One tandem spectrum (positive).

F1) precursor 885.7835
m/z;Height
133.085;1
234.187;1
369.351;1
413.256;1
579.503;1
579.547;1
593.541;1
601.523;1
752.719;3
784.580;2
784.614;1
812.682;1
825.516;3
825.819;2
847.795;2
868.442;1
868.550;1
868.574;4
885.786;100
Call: Composition C55H106NaO6+; not identified further. This ion alone may not settle the call. Retention 11.0 min.

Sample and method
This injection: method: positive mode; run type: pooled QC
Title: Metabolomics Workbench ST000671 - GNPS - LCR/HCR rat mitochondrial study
Tags: Metabolomics Workbench, ST000671, MS analysis
Repository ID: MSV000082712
